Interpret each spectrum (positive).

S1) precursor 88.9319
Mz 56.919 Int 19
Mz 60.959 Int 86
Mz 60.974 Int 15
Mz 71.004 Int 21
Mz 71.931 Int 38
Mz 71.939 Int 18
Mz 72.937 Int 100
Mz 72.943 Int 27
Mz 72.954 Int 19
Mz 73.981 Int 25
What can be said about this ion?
Reads as inorganic or metal-containing ion. A better scan would help confirm this. Eluted at 18.3 min.

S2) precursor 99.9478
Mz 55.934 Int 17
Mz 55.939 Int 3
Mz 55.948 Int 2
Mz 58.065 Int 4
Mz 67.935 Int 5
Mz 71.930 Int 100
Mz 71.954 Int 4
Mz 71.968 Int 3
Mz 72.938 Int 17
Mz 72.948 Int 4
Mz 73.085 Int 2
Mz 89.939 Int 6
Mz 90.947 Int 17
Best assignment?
Reads as inorganic or metal-containing ion. Eluted at 18.4 min.

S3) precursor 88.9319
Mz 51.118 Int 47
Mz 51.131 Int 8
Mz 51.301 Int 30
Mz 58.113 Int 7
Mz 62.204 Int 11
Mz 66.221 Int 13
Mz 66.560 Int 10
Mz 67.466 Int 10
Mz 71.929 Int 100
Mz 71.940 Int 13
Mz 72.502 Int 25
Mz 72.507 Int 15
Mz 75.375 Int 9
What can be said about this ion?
Reads as inorganic or metal-containing ion. Eluted at 18.8 min.

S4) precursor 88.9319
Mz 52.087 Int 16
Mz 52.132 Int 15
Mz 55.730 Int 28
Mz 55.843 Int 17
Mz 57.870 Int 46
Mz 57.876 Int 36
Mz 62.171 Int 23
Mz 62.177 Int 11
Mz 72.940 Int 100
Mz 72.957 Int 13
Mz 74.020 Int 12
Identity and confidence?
Reads as inorganic or metal-containing ion. Eluted at 18.9 min.

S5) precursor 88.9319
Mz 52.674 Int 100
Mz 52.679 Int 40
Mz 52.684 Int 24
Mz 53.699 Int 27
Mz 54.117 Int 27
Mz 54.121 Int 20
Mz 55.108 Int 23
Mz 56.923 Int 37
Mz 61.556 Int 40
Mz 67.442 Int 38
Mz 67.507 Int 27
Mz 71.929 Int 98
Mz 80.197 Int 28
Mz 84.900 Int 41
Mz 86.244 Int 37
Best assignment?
Reads as inorganic or metal-containing ion. A better scan would help confirm this. Eluted at 19.0 min.

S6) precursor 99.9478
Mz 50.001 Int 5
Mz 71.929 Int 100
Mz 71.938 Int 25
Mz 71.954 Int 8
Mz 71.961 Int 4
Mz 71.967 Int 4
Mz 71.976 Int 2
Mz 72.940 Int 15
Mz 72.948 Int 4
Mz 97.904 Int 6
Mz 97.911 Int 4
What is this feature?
Reads as inorganic or metal-containing ion. Eluted at 19.6 min.

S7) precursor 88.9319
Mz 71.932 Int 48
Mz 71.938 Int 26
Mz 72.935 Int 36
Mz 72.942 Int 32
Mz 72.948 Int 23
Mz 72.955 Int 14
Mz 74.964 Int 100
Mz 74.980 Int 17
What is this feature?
Reads as inorganic or metal-containing ion. A better scan would help confirm this. Eluted at 19.8 min.

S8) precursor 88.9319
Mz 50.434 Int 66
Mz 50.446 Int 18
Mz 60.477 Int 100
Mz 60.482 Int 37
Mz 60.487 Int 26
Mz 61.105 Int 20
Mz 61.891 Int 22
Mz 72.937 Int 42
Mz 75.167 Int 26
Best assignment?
Reads as inorganic or metal-containing ion. A better scan would help confirm this. Eluted at 19.9 min.

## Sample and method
Organism or sample type: Bacillus subtilis
MS platform: 6545 Q-TOF LC/MS
Preparation in this study: Culture extracts analysed by LC-MS/MS on an Agilent 6545 Q-TOF.
Sample: strain: NCIB 3610
Study: Bacillus subtilis 3610 TTC induction preliminary results v1
